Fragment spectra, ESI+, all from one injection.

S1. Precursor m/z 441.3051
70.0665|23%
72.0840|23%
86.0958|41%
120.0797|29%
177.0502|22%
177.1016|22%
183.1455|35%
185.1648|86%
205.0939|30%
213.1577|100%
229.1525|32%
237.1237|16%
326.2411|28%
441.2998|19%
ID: The ion is C22H41N4O5+. A better scan would help confirm this. It comes off at 12.2 min.

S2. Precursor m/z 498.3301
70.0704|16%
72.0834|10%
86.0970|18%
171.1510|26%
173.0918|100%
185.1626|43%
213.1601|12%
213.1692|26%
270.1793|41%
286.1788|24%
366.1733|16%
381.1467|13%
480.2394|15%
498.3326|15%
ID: Ion C24H44N5O6+, likely [M+H]+ of C24H43N5O6; structure open. A better scan would help confirm this. It comes off at 12.1 min.
Fragment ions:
- 86.0970 C5H12N+
- 173.0918 C7H13N2O3+
- 213.1601 C11H21N2O2+
- 270.1793 C8H24N5O5+
- 498.3326 precursor

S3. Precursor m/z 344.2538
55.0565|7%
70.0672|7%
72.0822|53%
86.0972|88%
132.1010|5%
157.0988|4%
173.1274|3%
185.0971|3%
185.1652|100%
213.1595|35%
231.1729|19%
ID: [M+H]+ of C17H33N3O4; a weak lead is Val-Leu-Ile, CCC(C)C(NC(=O)C(CC(C)C)NC(=O)C(N)C(C)C)C(=O)O or something close to it. It comes off at 12.2 min.
Fragment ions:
- 86.0972 C5H12N+
- 132.1010 C6H14NO2+
- 185.1652 C10H21N2O+
- 213.1595 C11H21N2O2+
- 231.1729 C14H21N3+•
Structure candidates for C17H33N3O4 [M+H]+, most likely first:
- Val-Ile-Ile, CCC(C)C(NC(=O)C(NC(=O)C(N)C(C)C)C(C)CC)C(=O)O: 6%
- Val-Ile-Leu, CCC(C)C(NC(=O)C(N)C(C)C)C(=O)NC(CC(C)C)C(=O)O: 4%
- Val-Leu-Ile, CCC(C)C(NC(=O)C(CC(C)C)NC(=O)C(N)C(C)C)C(=O)O: 3%
- not listed: 87%

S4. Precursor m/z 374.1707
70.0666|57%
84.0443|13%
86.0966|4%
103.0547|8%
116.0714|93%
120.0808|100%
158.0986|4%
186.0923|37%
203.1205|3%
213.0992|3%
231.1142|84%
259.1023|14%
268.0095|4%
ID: [M+H]+ of C19H23N3O5; a weak lead is O=C1CCC(C(=O)NC(Cc2ccccc2)C(=O)N2CCCC2C(=O)O)N1 or something close to it. It comes off at 12.0 min.
Fragment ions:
- 84.0443 C4H6NO+
- 86.0966 C5H12N+
- 103.0547 C8H7+
- 116.0714 C5H10NO2+
- 120.0808 C8H10N+
- 186.0923 C12H12NO+
- 231.1142 C13H15N2O2+
Structure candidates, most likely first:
- O=C1CCC(C(=O)NC(Cc2ccccc2)C(=O)N2CCCC2C(=O)O)N1 as [M+H]+: 60%
- Glu-Phe-Pro, NC(CCC(=O)O)C(=O)NC(Cc1ccccc1)C(=O)N1CCCC1C(=O)O as [M+H-H2O]+: 8%
- not listed: 32%

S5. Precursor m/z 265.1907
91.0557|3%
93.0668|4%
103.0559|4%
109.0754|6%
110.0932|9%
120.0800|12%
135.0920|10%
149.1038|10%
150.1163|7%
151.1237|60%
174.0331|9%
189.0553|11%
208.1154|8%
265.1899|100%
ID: Fragments with one fitting formula: 151.1237 C9H15N2+. Formula candidates: C15H25N2O2+ (46% of fragment height). It comes off at 12.0 min.

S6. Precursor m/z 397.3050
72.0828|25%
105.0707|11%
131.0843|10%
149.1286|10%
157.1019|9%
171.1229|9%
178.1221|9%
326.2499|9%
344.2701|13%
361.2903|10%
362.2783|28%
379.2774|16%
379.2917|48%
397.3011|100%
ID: Fragments with one fitting formula: 157.1019 C12H13+, 105.0707 C8H9+. It comes off at 12.2 min.

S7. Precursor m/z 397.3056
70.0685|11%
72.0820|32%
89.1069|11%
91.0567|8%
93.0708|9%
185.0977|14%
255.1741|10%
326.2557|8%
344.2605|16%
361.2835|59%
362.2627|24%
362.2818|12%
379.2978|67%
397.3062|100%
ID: Ion C22H41N2O4+, likely [M+H]+ of C22H40N2O4; structure open. It comes off at 12.1 min.
Fragment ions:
- 72.0820 C4H10N+
- 89.1069 C4H13N2+
- 93.0708 C7H9+
- 185.0977 C13H13O+
- 344.2605 C22H34NO2+ (loss of 2 H2O + NH3)
- 361.2835 C22H37N2O2+ (loss of 2 H2O)
- 379.2978 C22H39N2O3+ (loss of H2O)
- 397.3062 precursor

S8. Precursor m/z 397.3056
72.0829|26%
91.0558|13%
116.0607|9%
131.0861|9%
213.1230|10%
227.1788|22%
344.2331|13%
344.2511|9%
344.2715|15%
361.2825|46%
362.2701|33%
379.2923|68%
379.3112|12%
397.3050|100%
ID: Tentative composition C22H41N2O4+. A better scan would help confirm this. It comes off at 12.2 min.

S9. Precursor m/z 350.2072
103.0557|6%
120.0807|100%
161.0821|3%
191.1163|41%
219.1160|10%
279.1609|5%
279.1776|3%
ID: [M+H]+ of C18H27N3O4; a weak lead is Ala-Phe-Ile, CCC(C)C(NC(=O)C(Cc1ccccc1)NC(=O)C(C)N)C(=O)O or something close to it. It comes off at 12.2 min.
Fragment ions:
- 120.0807 C8H10N+
- 219.1160 C17H15+
- 279.1609 C16H23O4+ (loss of C2H5N3)
Structure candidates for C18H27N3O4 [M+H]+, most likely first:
- Ala-Phe-Leu, CC(C)CC(NC(=O)C(Cc1ccccc1)NC(=O)C(C)N)C(=O)O: 16%
- Ala-Phe-Ile, CCC(C)C(NC(=O)C(Cc1ccccc1)NC(=O)C(C)N)C(=O)O: 12%
- not listed: 72%

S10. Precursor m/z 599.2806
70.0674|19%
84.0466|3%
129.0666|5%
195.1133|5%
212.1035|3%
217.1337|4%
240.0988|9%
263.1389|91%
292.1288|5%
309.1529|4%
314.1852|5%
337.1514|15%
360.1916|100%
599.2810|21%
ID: Tentative composition C29H39N6O8+. It comes off at 12.0 min.
Fragment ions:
- 129.0666 C5H9N2O2+
- 195.1133 C10H15N2O2+
- 240.0988 C10H14N3O4+
- 263.1389 C14H19N2O3+
- 292.1288 C14H18N3O4+
- 337.1514 C15H21N4O5+
- 360.1916 C19H26N3O4+
- 599.2810 precursor

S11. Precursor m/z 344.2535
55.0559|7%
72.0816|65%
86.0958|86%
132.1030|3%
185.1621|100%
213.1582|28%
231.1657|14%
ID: Tentative composition C17H34N3O4+. This spectrum alone may not be enough to confirm it. It comes off at 12.1 min.
Fragment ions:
- 72.0816 C4H10N+
- 86.0958 C5H12N+

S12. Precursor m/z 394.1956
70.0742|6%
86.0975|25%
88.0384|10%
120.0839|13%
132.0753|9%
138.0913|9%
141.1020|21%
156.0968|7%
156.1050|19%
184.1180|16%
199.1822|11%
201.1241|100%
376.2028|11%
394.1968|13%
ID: Ion C19H28N3O6+, likely [M+H]+ of C19H27N3O6; structure open. It comes off at 12.1 min.
Fragment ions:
- 86.0975 C5H12N+
- 88.0384 C3H6NO2+
- 138.0913 C8H12NO+
- 141.1020 C7H13N2O+
- 199.1822 C11H23N2O+
- 201.1241 C9H17N2O3+
- 394.1968 precursor
Structure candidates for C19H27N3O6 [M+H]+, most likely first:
- Asp-Leu-Phe, CC(C)CC(NC(=O)C(N)CC(=O)O)C(=O)NC(Cc1ccccc1)C(=O)O: 38%
- Leu-Asp-Phe, CC(C)CC(N)C(=O)NC(CC(=O)O)C(=O)NC(Cc1ccccc1)C(=O)O: 9%
- Asp-Ile-Phe, CCC(C)C(NC(=O)C(N)CC(=O)O)C(=O)NC(Cc1ccccc1)C(=O)O: 6%
- Ile-Asp-Phe, CCC(C)C(N)C(=O)NC(CC(=O)O)C(=O)NC(Cc1ccccc1)C(=O)O: 5%
- not listed: 42%

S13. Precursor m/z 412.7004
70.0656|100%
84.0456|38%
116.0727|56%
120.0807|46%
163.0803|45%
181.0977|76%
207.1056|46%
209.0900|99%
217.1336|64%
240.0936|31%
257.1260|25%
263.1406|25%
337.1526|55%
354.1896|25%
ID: Fragments with one fitting formula: 120.0807 C8H10N+, 84.0456 C4H6NO+, 70.0656 C4H8N+. Commonly read as 120.0807 (phenylalanine immonium), 84.0456 (glutamate or glutamine fragment), 70.0656 (proline immonium), though other structures fit. It comes off at 12.1 min.

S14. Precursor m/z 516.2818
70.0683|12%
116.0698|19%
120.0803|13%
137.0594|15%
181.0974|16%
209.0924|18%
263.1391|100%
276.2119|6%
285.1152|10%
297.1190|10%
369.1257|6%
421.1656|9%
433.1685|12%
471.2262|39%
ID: Mass differences fit C2H7N to 471.2262. Fragments with one fitting formula: 120.0803 C8H10N+, 116.0698 C5H10NO2+. It comes off at 12.2 min.

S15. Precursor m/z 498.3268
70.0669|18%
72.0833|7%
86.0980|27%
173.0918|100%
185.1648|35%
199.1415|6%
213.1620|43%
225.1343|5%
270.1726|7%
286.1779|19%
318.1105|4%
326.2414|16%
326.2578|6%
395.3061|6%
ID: Ion C24H44N5O6+, likely [M+H]+ of C24H43N5O6; structure open. It comes off at 12.1 min.
Fragment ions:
- 173.0918 C7H13N2O3+
- 185.1648 C10H21N2O+
- 270.1726 C15H20N5+
- 326.2414 C12H32N5O5+

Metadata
Source given for the study: vinegar
Mass spectrometer: Agilent 5977B,  TripleTOF5600
Material: commercial vinegar
Project: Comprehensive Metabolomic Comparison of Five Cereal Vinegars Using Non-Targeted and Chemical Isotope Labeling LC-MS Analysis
Keywords: GC-MS, LC-MS
